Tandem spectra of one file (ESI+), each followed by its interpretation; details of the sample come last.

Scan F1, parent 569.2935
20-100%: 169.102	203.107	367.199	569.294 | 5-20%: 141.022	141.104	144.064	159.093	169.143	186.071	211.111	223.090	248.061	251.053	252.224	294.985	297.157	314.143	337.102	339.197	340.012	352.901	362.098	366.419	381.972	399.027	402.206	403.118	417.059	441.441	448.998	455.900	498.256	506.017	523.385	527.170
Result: By mass alone: 169.102 C13H13+, 141.104 C7H13N2O+. Formula: undetermined. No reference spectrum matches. Retention time: 43 s.

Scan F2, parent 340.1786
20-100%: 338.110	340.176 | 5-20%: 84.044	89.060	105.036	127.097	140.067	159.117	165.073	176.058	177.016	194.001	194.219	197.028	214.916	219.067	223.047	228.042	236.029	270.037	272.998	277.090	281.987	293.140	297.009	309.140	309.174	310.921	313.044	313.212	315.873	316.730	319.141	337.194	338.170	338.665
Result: By mass alone: 159.117 C12H15+, 89.060 C4H9O2+, 84.044 C4H6NO+. Commonly read as 89.060 (polyethylene glycol unit), 84.044 (glutamate or glutamine fragment), though other structures fit. Formula: undetermined. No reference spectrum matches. Retention time: 174 s.

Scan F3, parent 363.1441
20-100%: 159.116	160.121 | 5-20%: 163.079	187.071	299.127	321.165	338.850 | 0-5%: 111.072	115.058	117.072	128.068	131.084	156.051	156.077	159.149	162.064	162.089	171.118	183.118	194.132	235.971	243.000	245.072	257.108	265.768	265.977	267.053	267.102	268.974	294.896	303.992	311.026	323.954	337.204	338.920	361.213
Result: Tentative composition C19H23O7+. Retention time: 174 s.
Peak assignments: 299.127 C18H19O4+ (CH2O2 + H2O lost) | 171.118 C13H15+ | 159.116 C12H15+

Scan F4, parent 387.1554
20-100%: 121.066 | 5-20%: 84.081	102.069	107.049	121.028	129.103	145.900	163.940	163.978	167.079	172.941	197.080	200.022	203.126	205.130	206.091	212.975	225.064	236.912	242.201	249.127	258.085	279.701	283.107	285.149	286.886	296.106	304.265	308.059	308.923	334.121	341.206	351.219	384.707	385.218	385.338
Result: By mass alone: 121.066 C8H9O+, 84.081 C5H10N+. Formula: undetermined. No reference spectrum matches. Retention time: 188 s.

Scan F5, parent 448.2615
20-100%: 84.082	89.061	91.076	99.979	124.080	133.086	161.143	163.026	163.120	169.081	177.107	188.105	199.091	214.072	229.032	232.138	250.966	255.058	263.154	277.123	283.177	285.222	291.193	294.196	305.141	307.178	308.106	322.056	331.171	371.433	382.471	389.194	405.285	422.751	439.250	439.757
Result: By mass alone: 91.076 C4H11O2+, 84.082 C5H10N+. Commonly read as 84.082 (lysine or pipecolate immonium), though other structures fit. Formula: undetermined. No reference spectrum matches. Retention time: 190 s.

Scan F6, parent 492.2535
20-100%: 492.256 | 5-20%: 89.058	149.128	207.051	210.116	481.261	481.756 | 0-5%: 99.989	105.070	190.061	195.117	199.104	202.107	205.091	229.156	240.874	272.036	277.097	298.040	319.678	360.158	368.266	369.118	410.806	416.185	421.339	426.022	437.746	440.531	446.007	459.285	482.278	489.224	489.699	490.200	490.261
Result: By mass alone: 149.128 C6H17N2O2+, 105.070 C8H9+. Formula: undetermined. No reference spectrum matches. Retention time: 192 s.

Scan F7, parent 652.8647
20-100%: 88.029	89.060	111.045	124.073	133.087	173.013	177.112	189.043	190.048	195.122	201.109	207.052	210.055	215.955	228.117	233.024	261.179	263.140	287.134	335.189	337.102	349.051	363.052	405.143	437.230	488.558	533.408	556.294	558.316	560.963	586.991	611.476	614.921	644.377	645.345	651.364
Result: By mass alone: 111.045 C6H7O2+, 89.060 C4H9O2+. Commonly read as 89.060 (polyethylene glycol unit), though other structures fit. Formula: undetermined. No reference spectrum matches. Retention time: 199 s.

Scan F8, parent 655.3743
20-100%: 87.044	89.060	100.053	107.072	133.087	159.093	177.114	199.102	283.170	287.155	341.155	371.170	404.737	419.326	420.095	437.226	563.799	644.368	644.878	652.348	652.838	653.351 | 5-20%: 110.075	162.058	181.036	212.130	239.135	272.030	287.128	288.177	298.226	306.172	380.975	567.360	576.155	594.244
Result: By mass alone: 89.060 C4H9O2+, 87.044 C4H7O2+. Commonly read as 89.060 (polyethylene glycol unit), though other structures fit. Formula: undetermined. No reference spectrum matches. Retention time: 199 s.

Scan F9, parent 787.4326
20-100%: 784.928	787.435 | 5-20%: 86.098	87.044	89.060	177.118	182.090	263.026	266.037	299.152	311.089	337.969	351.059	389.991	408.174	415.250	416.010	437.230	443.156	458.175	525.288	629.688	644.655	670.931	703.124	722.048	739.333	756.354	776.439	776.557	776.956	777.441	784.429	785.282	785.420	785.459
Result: By mass alone: 89.060 C4H9O2+, 87.044 C4H7O2+, 86.098 C5H12N+. Commonly read as 89.060 (polyethylene glycol unit), 86.098 (leucine or isoleucine immonium), though other structures fit. Formula: undetermined. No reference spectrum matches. Retention time: 206 s.

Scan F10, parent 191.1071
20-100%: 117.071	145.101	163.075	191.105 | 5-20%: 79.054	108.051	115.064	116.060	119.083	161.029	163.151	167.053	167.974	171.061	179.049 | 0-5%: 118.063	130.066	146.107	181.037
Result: Tentative composition C12H15O2+. Possibly formed in the source. Retention time: 209 s.
Peak assignments: 191.105 precursor | 163.075 C10H11O2+ (C2H4 lost) | 145.101 C11H13+ (CH2O2 lost) | 117.071 C9H9+ (C3H6O2 lost) | 79.054 C6H7+

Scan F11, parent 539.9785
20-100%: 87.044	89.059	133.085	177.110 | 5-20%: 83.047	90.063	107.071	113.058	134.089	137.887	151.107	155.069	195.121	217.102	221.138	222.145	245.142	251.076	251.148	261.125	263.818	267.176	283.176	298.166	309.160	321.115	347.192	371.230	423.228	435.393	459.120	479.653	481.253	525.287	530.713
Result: By mass alone: 151.107 C5H15N2O3+, 89.059 C4H9O2+, 87.044 C4H7O2+. Commonly read as 89.059 (polyethylene glycol unit), though other structures fit. Formula: undetermined. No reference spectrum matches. Retention time: 211 s.

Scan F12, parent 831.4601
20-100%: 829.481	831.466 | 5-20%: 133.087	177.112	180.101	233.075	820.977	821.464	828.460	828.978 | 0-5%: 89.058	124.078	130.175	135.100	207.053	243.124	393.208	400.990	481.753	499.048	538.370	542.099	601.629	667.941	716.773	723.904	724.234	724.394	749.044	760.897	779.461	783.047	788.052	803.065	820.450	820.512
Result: By mass alone: 135.100 C6H15O3+. Formula: undetermined. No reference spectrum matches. Retention time: 212 s.

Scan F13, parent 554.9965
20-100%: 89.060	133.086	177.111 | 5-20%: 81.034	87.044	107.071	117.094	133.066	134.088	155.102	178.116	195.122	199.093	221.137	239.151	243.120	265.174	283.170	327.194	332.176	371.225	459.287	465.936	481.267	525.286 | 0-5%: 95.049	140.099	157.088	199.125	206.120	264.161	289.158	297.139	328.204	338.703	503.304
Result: By mass alone: 89.060 C4H9O2+, 87.044 C4H7O2+, 81.034 C5H5O+. Commonly read as 89.060 (polyethylene glycol unit), though other structures fit. Formula: undetermined. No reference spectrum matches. Retention time: 213 s.

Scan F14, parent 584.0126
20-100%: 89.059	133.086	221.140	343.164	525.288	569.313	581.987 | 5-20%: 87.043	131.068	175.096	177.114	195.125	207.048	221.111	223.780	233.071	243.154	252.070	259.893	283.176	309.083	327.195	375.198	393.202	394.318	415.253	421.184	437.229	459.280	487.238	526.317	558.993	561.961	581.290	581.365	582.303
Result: By mass alone: 89.059 C4H9O2+, 87.043 C4H7O2+. Commonly read as 89.059 (polyethylene glycol unit), though other structures fit. Formula: undetermined. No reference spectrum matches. Retention time: 214 s.

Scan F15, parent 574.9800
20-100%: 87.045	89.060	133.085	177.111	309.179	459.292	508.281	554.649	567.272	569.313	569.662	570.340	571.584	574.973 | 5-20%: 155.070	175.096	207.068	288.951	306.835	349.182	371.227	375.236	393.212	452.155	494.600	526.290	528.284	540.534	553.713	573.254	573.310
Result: By mass alone: 89.060 C4H9O2+, 87.045 C4H7O2+. Commonly read as 89.060 (polyethylene glycol unit), though other structures fit. Formula: undetermined. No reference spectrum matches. Retention time: 214 s.

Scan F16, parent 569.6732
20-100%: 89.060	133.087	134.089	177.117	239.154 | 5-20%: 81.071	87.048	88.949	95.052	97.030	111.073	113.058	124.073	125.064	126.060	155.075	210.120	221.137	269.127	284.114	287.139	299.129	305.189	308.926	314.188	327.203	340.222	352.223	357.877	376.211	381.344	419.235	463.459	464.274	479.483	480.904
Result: By mass alone: 133.087 C6H13O3+, 89.060 C4H9O2+, 81.071 C6H9+. Commonly read as 133.087 (polyethylene glycol unit), 89.060 (polyethylene glycol unit), though other structures fit. Formula: undetermined. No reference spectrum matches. Retention time: 215 s.

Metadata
Species: Homo sapiens
Mass spectrometer: impact
Run details: clinical group: healthy; method: C18 reverse phase, ESI positive, Maxis Impact HD; time: day 12; extract: ethanol-water (9:1); material: feces
Dataset: Malawi Legume Study
